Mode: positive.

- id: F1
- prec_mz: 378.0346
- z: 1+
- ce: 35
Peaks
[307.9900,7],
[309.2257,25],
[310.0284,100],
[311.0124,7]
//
Reads as inorganic or metal-containing ion. This scan alone may not settle the call. RT = 1554 s

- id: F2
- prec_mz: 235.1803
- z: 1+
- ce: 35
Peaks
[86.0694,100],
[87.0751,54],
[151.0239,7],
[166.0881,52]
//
Tentative composition C14H23N2O+. This scan alone may not settle the call. Much of the strong signal is not assigned to this ion. RT = 1555 s

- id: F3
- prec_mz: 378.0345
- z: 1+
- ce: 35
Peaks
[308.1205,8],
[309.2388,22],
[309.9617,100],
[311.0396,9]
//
Reads as inorganic or metal-containing ion. This scan alone may not settle the call. RT = 1556 s

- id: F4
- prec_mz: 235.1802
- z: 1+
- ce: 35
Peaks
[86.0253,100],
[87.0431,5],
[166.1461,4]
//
Tentative composition C14H23N2O+. This scan alone may not settle the call. Much of the strong signal is not assigned to this ion. RT = 1556 s

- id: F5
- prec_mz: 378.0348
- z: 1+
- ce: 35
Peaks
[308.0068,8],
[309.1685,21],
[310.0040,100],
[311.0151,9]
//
Reads as inorganic or metal-containing ion. This scan alone may not settle the call. RT = 1557 s

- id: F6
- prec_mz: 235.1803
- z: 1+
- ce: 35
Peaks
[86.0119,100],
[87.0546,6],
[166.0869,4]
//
Tentative composition C14H23N2O+. This scan alone may not settle the call. Much of the strong signal is not assigned to this ion. RT = 1558 s

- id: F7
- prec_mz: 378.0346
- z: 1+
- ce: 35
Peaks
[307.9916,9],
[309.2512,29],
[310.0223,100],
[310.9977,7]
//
Reads as inorganic or metal-containing ion. This scan alone may not settle the call. RT = 1559 s

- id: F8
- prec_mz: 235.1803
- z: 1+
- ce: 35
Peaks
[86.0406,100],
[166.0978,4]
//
Tentative composition C14H23N2O+. This scan alone may not settle the call. Much of the strong signal is not assigned to this ion. RT = 1560 s

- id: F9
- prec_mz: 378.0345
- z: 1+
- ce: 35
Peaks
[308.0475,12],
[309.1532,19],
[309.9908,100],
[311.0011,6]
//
Reads as inorganic or metal-containing ion. RT = 1561 s

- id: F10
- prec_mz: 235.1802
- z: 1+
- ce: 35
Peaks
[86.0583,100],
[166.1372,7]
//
Tentative composition C14H23N2O+. This scan alone may not settle the call. Much of the strong signal is not assigned to this ion. RT = 1562 s

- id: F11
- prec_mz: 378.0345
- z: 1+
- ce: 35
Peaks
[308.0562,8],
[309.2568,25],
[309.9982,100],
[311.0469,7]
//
Reads as inorganic or metal-containing ion. This scan alone may not settle the call. RT = 1563 s

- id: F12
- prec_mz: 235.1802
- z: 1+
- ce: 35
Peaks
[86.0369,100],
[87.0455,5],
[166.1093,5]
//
Tentative composition C14H23N2O+. This scan alone may not settle the call. Much of the strong signal is not assigned to this ion. RT = 1563 s

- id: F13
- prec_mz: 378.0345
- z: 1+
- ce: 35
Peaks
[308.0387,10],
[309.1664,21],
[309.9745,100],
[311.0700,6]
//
Reads as inorganic or metal-containing ion. This scan alone may not settle the call. RT = 1565 s

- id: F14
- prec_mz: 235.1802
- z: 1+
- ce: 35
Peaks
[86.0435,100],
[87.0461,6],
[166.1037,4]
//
Tentative composition C14H23N2O+. This scan alone may not settle the call. Much of the strong signal is not assigned to this ion. RT = 1566 s

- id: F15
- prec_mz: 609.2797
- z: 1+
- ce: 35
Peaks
[195.1116,17] "C10H15N2O2+",
[196.2415,7],
[236.2042,7],
[365.2495,8] "C25H33O2+",
[366.2064,12] "C23H28NO3+",
[368.3112,9],
[369.2924,10],
[397.2368,63],
[398.2767,100],
[436.3149,13],
[437.3422,11],
[448.2841,74] "C29H38NO3+ (C4H3NO6 lost)",
[449.2545,85],
[577.2290,7],
[578.3366,34],
[593.3506,5]
//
Tentative composition C33H41N2O9+. This scan alone may not settle the call. RT = 1566 s

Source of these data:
Listed for the study as a whole: Jatropha curcas, blank sample
Instrument: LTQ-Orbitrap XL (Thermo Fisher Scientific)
Run details: organism: Jatropha curcas; tissue: fruit; isolate: KDRI2022_SE15_JC0002; dev stage: stage 2
Dataset: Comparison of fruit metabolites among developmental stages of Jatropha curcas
